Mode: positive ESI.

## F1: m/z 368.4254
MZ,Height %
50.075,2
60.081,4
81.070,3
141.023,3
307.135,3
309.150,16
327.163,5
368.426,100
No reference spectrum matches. No formula scored well. Eluted at 2.3 min.

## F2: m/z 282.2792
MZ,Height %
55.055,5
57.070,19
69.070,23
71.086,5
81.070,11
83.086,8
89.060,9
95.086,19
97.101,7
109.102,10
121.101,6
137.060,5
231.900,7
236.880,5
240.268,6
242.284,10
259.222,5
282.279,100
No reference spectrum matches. No formula scored well. Eluted at 2.2 min.

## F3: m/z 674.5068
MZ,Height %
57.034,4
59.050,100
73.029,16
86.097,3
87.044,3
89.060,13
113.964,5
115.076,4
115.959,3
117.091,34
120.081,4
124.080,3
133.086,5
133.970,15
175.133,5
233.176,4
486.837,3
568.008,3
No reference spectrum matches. No formula scored well. Eluted at 2.2 min.

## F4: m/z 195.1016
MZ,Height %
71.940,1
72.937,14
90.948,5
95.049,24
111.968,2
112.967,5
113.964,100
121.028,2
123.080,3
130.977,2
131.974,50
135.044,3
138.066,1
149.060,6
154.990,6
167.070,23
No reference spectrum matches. No formula scored well. Eluted at 2.2 min.

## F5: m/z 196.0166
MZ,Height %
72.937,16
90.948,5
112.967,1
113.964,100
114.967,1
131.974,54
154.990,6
Likely inorganic or metal-containing ion. Estimated probability 0.80. Eluted at 2.2 min.

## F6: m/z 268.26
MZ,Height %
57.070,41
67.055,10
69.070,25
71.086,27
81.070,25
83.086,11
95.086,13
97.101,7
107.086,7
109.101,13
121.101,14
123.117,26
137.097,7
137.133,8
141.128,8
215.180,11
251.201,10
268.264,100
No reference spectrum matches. No formula scored well. Eluted at 2.1 min.

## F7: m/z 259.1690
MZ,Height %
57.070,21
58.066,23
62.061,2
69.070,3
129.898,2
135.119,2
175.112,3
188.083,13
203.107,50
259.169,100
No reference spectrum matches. No formula scored well. Eluted at 2.3 min.

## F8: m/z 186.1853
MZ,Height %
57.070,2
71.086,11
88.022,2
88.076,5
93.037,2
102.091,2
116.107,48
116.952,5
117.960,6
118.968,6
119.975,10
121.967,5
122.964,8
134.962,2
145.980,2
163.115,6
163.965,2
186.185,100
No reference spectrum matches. No formula scored well. Eluted at 2.2 min.

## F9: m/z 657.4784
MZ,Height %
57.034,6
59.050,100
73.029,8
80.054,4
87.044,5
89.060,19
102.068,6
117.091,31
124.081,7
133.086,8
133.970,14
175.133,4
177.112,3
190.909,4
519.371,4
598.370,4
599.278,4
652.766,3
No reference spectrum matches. No formula scored well. Eluted at 2.2 min.

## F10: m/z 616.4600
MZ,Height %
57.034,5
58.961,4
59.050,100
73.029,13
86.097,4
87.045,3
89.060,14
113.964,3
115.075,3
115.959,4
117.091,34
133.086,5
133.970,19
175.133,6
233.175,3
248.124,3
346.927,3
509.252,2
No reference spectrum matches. No formula scored well. Eluted at 2.1 min.

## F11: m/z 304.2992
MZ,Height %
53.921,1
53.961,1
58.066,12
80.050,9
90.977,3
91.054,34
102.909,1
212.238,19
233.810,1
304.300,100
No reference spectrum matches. No formula scored well. Eluted at 2.2 min.

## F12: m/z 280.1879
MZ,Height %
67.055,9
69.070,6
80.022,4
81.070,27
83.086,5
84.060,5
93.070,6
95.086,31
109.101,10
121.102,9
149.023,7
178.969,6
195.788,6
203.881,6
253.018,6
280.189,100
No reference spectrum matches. No formula scored well. Eluted at 2.2 min.

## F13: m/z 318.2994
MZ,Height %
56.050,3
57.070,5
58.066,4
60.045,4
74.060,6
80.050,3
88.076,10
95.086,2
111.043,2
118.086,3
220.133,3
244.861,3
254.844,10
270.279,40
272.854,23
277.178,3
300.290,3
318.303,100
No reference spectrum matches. No formula scored well. Eluted at 2.1 min.

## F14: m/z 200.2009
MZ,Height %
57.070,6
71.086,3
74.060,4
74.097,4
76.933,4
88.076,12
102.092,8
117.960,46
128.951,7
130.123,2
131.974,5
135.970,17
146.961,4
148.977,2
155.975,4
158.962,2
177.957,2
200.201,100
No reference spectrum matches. No formula scored well. Eluted at 2.3 min.

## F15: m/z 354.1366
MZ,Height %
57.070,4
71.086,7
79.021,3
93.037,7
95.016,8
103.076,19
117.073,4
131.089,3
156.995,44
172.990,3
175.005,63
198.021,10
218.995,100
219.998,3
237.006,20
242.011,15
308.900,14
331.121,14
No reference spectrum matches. No formula scored well. Eluted at 2.3 min.

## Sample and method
Mass spectrometer: Q Exactive
Sample: run type: blank; method: reverse phase C18, positive ESI, Q Exactive
Title: ABX 3D Mouse Plates 1-16
Keywords: 3DMouse
MassIVE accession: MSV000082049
